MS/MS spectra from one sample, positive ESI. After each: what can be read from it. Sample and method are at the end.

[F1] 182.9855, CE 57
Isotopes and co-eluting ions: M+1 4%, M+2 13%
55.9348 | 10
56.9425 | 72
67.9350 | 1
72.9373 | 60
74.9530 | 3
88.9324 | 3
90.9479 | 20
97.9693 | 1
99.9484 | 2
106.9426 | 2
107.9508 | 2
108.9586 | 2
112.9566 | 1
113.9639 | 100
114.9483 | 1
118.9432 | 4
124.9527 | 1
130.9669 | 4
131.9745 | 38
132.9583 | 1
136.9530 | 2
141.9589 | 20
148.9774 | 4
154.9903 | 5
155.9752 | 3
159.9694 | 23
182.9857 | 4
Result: Likely inorganic or metal-containing ion. RT 1.6 min.

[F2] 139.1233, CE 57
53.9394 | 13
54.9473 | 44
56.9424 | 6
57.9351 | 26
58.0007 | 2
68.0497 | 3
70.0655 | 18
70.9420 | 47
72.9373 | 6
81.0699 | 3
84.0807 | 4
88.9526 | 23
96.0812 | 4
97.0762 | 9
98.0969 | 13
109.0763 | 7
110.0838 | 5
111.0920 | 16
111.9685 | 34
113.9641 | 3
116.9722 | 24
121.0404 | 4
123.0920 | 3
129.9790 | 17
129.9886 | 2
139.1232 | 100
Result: Best ion formula, uncertain: C8H15N2+. Some main peaks are unassigned, so the spectrum may be mixed. The spectrum may be mixed. RT 1.6 min.

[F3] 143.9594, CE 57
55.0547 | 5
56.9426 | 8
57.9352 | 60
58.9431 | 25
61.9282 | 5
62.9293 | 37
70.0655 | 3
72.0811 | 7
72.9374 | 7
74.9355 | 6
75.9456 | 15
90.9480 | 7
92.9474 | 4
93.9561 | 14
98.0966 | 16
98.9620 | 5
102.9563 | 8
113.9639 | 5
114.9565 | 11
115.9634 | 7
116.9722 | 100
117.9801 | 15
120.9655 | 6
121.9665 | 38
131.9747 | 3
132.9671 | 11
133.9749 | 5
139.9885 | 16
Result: Likely inorganic or metal-containing ion. RT 1.6 min.

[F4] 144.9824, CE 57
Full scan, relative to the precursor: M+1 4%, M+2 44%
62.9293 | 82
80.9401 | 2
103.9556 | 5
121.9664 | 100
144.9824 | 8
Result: Likely inorganic or metal-containing ion. RT 1.6 min.

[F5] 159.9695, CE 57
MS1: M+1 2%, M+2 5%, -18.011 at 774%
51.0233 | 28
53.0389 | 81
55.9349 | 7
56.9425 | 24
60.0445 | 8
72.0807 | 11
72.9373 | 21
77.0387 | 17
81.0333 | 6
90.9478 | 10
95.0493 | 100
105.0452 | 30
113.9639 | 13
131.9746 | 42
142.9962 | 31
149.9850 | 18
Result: Losses from the precursor: CO to 131.9746, CH2O2 to 113.9639. Formula: undetermined. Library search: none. RT 1.6 min.

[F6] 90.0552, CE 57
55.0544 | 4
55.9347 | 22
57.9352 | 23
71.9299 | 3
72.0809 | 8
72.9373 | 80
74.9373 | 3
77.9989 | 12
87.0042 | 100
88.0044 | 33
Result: Ion formula C3H8NO2+; adduct and structure open. Some main peaks are unassigned, so the spectrum may be mixed. The spectrum may be mixed. RT 1.6 min.

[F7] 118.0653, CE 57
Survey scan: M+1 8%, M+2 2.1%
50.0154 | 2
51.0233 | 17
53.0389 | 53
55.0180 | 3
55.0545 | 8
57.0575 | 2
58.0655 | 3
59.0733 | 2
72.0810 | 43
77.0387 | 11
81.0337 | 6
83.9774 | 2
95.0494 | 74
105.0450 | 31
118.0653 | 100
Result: Ion formula C8H8N+; adduct and structure open. RT 1.6 min.

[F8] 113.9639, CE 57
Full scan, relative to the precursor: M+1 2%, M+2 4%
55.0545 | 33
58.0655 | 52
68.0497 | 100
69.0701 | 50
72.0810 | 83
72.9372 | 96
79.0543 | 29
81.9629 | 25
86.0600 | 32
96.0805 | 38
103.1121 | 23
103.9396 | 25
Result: Likely iron adduct ion: FeC2H4NO+. This scan alone may not settle the call. RT 1.6 min.

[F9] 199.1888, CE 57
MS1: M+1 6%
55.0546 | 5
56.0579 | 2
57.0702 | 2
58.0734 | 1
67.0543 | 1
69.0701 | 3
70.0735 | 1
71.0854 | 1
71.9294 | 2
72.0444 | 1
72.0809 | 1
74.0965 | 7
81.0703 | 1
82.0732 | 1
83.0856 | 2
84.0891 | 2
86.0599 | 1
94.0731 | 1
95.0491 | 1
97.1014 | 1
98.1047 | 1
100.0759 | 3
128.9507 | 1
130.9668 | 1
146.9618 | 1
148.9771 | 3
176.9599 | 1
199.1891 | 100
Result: Fragments with one fitting formula: 74.0965 C4H12N+. Formula: undetermined. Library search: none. RT 1.6 min.

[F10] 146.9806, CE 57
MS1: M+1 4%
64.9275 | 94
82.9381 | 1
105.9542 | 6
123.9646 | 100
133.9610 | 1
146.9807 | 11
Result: Likely inorganic or metal-containing ion. RT 1.6 min.

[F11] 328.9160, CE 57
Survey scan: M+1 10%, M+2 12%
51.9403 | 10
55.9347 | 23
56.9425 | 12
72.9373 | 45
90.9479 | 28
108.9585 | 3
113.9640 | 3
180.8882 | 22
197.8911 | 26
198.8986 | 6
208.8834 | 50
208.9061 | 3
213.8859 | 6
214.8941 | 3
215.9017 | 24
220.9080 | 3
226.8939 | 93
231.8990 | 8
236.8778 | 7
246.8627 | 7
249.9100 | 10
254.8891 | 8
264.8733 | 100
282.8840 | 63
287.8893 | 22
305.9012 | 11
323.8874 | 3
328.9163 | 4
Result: Likely inorganic or metal-containing ion. RT 1.6 min.

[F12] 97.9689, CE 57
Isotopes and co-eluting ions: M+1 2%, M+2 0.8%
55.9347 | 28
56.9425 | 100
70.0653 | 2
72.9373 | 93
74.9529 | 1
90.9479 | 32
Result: Likely inorganic or metal-containing ion. RT 1.6 min.

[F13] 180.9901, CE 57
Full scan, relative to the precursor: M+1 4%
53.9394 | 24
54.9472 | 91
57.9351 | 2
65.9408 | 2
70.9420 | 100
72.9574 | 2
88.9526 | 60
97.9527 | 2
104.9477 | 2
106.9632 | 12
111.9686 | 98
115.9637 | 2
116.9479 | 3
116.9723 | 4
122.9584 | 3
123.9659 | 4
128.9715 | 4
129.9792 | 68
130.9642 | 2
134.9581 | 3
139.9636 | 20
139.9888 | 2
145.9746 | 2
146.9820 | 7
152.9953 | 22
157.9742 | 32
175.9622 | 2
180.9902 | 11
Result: Likely inorganic or metal-containing ion. RT 1.6 min.

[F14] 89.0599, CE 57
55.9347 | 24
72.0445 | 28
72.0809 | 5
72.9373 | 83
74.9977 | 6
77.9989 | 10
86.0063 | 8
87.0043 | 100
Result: Ion formula C4H9O2+; adduct and structure open. This scan alone may not settle the call. Some main peaks are unassigned, so the spectrum may be mixed. The spectrum may be mixed. RT 1.6 min.

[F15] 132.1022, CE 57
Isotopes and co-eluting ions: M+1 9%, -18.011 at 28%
66.9579 | 1
69.0701 | 4
86.0966 | 100 [C5H12N+ loss of CH2O2]
87.0995 | 1
90.9034 | 34
108.9142 | 8
126.9249 | 5
132.1022 | 2 [precursor]
Result: Tentatively Leucine, CC(C)CC(N)C(=O)O or a related isomer (C6H13NO2, [M+H]+). RT 1.6 min.
Candidates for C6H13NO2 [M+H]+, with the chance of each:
0.56 Leucine, CC(C)CC(N)C(=O)O
0.10 Isoleucine, CCC(C)C(N)C(=O)O
0.34 not listed

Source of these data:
Study organism: Eggerthella lenta
MS platform: Thermo Q Exactive HF hybrid Orbitrap
This injection: material: Bacterial culture supernatant; chromatography: HILIC; ACQUITY UPLC BEH Amide (150 x 2.1mm,1.7um)
Dataset: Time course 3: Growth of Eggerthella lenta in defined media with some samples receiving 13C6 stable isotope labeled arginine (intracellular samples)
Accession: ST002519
